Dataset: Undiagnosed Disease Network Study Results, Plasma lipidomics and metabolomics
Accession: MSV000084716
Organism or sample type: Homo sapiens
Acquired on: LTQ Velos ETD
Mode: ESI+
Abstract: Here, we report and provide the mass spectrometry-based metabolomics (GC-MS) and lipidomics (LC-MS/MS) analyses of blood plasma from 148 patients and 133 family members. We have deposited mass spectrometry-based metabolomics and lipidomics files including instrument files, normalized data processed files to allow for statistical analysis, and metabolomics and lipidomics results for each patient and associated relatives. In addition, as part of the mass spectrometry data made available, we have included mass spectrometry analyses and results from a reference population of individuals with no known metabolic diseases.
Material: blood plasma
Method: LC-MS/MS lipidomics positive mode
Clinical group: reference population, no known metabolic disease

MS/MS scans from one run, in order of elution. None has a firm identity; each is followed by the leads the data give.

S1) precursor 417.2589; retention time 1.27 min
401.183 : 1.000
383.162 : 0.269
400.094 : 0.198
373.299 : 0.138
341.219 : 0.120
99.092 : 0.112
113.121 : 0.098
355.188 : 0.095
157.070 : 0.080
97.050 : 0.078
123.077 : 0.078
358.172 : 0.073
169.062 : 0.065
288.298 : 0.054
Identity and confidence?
Low-mass fragments fit 99.092 C5H11N2+, 97.050 C3H5N4+.

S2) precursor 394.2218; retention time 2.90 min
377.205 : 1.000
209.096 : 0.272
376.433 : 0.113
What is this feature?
The ion is C21H32NO6+. A better scan would help confirm this. Some main peaks are unassigned, so the spectrum may be mixed.

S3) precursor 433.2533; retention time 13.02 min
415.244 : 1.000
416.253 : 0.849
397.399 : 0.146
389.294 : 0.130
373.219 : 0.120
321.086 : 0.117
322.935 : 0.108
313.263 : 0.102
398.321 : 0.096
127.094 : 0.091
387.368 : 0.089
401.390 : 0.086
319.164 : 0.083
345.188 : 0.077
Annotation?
Ranked ion formulas (unconfirmed): C20H37N2O8+ 0.62. The first would be C20H36N2O8 as [M+H]+. Assuming C20H37N2O8+: fragment formulas: 415.244 C20H35N2O7+, 319.164 C17H23N2O4+. Precursor loses H2O to 415.244.

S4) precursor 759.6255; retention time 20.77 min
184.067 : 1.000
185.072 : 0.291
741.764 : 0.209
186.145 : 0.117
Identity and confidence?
Ion formula probably C43H86N2O6P+. The selected precursor is its M+2 isotope peak.

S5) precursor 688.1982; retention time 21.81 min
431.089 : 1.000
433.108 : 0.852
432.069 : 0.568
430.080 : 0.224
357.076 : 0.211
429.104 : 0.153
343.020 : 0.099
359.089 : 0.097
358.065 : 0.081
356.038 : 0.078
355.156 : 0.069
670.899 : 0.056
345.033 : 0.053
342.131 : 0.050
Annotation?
Ranked ion formulas (unconfirmed): C34H35NNaO13+ 0.11.

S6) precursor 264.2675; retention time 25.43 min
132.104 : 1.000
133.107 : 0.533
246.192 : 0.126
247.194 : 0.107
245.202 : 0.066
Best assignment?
Ion formula probably C18H34N+. Possibly formed in the source.

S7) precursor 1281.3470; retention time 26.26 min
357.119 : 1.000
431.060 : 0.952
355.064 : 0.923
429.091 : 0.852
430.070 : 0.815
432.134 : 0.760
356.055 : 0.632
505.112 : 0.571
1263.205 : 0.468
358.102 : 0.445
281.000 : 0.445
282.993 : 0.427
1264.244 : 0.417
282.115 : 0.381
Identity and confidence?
Likely siloxane background ion. A better scan would help confirm this.

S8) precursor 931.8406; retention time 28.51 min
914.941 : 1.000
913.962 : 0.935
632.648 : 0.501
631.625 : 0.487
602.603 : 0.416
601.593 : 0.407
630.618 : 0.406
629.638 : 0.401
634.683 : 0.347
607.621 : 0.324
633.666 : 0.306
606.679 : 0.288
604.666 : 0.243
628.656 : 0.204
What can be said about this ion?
Ion formula probably C58H111N2O6+. Another ion of the same compound would help confirm this.
